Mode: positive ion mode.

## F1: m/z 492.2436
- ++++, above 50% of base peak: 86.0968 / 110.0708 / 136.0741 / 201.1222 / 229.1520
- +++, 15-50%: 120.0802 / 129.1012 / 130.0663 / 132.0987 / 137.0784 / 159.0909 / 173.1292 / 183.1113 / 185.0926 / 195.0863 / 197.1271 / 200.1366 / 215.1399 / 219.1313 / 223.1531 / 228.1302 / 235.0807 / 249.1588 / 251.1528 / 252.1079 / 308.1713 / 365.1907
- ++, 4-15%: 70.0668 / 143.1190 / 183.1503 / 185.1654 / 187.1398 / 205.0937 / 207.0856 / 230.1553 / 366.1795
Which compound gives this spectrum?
Best ion formula, uncertain: C23H34N5O7+. This spectrum alone may not be enough to confirm it. Eluted at 201 s.
Fragment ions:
- 366.1795 = C21H24N3O3+
- 365.1907 = C18H27N3O5+•
- 308.1713 = C16H24N2O4+•
- 252.1079 = C10H14N5O3+
- 251.1528 = C17H19N2+
- 249.1588 = C14H21N2O2+
- 215.1399 = C13H17N3+•
- 201.1222 = C9H17N2O3+
- 197.1271 = C10H17N2O2+
- 195.0863 = C8H11N4O2+
- 185.0926 = C11H11N3+•
- 183.1113 = C9H15N2O2+
- 159.0909 = C10H11N2+
- 136.0741 = C8H10NO+
- 110.0708 = C5H8N3+
- 86.0968 = C5H12N+
Chance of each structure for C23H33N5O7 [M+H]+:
- CC(C)C(NC(=O)CN)C(=O)N1CC(O)CC1C(=O)NCC(=O)NC(Cc1ccccc1)C(=O)O (in silico): 10%
- not listed: 90%

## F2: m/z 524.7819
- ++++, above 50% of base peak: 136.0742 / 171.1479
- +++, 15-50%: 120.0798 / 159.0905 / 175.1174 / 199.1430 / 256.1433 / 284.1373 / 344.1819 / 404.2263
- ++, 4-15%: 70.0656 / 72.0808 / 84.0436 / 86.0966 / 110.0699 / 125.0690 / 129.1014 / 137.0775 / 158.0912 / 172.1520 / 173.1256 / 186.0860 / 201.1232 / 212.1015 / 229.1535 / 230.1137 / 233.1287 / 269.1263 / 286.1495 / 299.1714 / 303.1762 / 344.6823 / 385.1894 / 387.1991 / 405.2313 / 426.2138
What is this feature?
Fragments with one fitting formula: 159.0905 C10H11N2+, 158.0912 C6H12N3O2+, 110.0699 C5H8N3+, 86.0966 C5H12N+, 84.0436 C4H6NO+, 72.0808 C4H10N+. Commonly read as 159.0905 (tryptophan immonium), though other structures fit. No formula scored well. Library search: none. Eluted at 202 s.

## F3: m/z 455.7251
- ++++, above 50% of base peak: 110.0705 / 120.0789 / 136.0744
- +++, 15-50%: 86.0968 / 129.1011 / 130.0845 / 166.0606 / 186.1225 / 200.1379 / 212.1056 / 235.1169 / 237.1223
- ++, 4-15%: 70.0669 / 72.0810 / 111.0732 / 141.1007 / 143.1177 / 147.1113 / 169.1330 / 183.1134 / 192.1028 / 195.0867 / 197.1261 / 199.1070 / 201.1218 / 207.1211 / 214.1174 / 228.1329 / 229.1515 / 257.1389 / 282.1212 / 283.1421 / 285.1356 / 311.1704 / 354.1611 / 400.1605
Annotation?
Fragments with one fitting formula: 169.1330 C9H17N2O+, 147.1113 C6H15N2O2+, 143.1177 C7H15N2O+, 110.0705 C5H8N3+, 72.0810 C4H10N+. Commonly read as 110.0705 (histidine immonium), though other structures fit. No formula scored well. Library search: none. Eluted at 202 s.

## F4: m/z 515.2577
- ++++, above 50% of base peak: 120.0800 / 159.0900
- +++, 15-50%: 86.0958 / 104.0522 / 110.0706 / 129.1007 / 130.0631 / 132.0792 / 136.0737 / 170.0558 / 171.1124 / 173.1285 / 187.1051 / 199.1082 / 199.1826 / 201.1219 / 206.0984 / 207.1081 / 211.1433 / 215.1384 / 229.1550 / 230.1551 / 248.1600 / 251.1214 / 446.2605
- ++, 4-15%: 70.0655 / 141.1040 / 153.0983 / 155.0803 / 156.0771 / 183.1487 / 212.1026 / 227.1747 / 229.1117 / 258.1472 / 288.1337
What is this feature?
Fragments with one fitting formula: 159.0900 C10H11N2+, 132.0792 C9H10N+, 110.0706 C5H8N3+, 86.0958 C5H12N+. Commonly read as 159.0900 (tryptophan immonium), 110.0706 (histidine immonium), 86.0958 (leucine or isoleucine immonium), though other structures fit. No formula scored well. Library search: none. Eluted at 203 s.

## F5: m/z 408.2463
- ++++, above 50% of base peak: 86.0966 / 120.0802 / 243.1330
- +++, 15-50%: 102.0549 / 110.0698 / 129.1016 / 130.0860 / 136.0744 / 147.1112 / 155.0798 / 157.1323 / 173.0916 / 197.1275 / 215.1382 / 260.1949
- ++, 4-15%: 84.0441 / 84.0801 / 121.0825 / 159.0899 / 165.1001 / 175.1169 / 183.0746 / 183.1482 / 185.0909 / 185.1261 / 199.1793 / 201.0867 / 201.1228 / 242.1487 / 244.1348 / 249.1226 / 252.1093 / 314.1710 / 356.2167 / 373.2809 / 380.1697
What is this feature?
Fragments with one fitting formula: 159.0899 C10H11N2+, 147.1112 C6H15N2O2+, 130.0860 C6H12NO2+, 110.0698 C5H8N3+, 102.0549 C4H8NO2+, 86.0966 C5H12N+, 84.0801 C5H10N+, 84.0441 C4H6NO+. Commonly read as 110.0698 (histidine immonium), 86.0966 (leucine or isoleucine immonium), though other structures fit. No formula scored well. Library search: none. Eluted at 204 s.

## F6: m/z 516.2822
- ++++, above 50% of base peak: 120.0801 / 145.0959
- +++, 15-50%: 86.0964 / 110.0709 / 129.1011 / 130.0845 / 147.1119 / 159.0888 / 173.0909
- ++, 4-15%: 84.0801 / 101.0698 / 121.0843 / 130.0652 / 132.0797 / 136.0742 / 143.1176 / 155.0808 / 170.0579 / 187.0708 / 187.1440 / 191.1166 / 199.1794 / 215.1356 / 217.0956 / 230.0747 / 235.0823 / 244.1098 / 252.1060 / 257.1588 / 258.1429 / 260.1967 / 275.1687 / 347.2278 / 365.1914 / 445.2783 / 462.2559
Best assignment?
Fragments with one fitting formula: 173.0909 C7H13N2O3+, 155.0808 C7H11N2O2+, 147.1119 C6H15N2O2+, 145.0959 C6H13N2O2+, 143.1176 C7H15N2O+, 132.0797 C9H10N+, 101.0698 C4H9N2O+, 86.0964 C5H12N+, 84.0801 C5H10N+. Commonly read as 86.0964 (leucine or isoleucine immonium), though other structures fit. No formula scored well. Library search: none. Eluted at 205 s.

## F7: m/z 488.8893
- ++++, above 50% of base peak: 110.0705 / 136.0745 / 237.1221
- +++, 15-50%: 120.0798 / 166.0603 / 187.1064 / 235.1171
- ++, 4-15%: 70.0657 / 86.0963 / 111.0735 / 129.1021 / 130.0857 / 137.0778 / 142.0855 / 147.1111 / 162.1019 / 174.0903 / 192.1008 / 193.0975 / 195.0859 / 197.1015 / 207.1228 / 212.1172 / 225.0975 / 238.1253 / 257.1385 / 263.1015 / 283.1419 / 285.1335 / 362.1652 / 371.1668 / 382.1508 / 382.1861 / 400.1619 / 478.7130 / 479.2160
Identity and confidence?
Fragments with one fitting formula: 147.1111 C6H15N2O2+, 142.0855 C7H12NO2+, 130.0857 C6H12NO2+, 110.0705 C5H8N3+, 86.0963 C5H12N+. Commonly read as 110.0705 (histidine immonium), though other structures fit. No formula scored well. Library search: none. Eluted at 205 s.

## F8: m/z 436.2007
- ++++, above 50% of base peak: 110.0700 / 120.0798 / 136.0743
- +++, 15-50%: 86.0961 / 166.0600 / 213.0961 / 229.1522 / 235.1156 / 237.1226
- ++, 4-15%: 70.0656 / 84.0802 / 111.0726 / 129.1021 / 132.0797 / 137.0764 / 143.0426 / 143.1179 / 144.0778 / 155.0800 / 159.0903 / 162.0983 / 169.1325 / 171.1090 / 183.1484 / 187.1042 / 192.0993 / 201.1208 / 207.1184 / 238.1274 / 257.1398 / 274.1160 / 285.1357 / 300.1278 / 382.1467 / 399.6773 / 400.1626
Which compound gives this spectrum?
Fragments with one fitting formula: 169.1325 C9H17N2O+, 159.0903 C10H11N2+, 132.0797 C9H10N+, 110.0700 C5H8N3+, 86.0961 C5H12N+, 84.0802 C5H10N+. Commonly read as 110.0700 (histidine immonium), 86.0961 (leucine or isoleucine immonium), though other structures fit. No formula scored well. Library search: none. Eluted at 207 s.

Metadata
Organism: Mus musculus
Mass spectrometer: impact
Sample: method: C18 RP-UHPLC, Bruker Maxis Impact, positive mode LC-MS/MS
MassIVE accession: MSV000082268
